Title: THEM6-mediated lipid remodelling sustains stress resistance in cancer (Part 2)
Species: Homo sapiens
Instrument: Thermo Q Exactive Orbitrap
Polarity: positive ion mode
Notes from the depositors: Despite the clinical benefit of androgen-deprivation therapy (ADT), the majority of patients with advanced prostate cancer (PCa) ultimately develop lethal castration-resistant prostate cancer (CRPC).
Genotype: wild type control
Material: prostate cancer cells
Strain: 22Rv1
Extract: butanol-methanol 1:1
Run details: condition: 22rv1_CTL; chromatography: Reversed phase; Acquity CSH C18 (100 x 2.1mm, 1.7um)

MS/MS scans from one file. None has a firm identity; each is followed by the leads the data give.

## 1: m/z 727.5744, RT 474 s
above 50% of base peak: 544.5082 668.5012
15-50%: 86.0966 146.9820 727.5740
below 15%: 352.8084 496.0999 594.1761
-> Ion C39H81N2NaO6P+, likely [M+Na]+ of C39H81N2O6P; structure open.
Peak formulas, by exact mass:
  86.0966 C5H12N+
  146.9820 C2H5NaO4P+
  668.5012 C36H72NNaO6P+ loss of C3H9N
  727.5740 C39H81N2NaO6P+ (precursor)

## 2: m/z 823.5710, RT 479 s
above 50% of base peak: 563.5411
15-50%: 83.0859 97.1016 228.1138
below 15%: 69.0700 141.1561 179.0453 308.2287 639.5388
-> Ion formula probably C43H84O12P+.
Peak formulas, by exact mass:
  69.0700 C5H9+
  83.0859 C6H11+
  97.1016 C7H13+
  228.1138 C15H16O2+•
  563.5411 C37H71O3+

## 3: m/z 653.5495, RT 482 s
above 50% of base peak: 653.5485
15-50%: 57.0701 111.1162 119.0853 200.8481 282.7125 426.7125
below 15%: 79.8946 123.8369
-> Likely inorganic or metal-containing ion.

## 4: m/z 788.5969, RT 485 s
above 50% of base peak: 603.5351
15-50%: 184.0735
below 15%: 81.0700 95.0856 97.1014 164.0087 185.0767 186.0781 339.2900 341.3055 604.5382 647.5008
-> By mass alone: 95.0856 C7H11+, 81.0700 C6H9+. No confident formula. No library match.

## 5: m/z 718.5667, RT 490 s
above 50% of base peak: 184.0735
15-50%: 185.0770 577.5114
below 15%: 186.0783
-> Probably PC O-32:2, C40H78NO7P, as [M+H]+. The selected precursor is its M+2 isotope peak.

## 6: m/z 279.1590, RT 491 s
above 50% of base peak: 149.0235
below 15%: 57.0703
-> Tentatively Diisobutyl phthalate, CC(C)COC(=O)c1ccccc1C(=O)OCC(C)C or a related isomer (C16H22O4, [M+H]+). Class: Benzene and substituted derivatives.
Peak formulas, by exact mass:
  57.0703 C4H9+
  149.0235 C8H5O3+
Candidates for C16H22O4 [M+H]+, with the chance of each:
  Dibutyl phthalate, CCCCOC(=O)c1ccccc1C(=O)OCCCC: 30%
  Diisobutyl phthalate, CC(C)COC(=O)c1ccccc1C(=O)OCC(C)C: 9%
  Octyl hydrogen phthalate, CCCCCCCCOC(=O)c1ccccc1C(=O)O: 9%
  Butyl isobutyl phthalate, CCCCOC(=O)c1ccccc1C(=O)OCC(C)C: 5%
  none of these: 47%

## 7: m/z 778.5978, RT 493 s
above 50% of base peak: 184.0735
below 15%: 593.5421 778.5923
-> Ion formula probably C42H85NO9P+. Class: Glycerophospholipids.
Peak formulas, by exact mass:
  184.0735 C5H15NO4P+
  778.5923 C42H85NO9P+ (precursor)

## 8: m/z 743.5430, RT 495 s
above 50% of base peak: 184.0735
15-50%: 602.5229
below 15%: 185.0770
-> Ion formula C41H77NO8P+; adduct and structure open. Class: Glycerophospholipids. The selected precursor is its M+1 isotope peak.
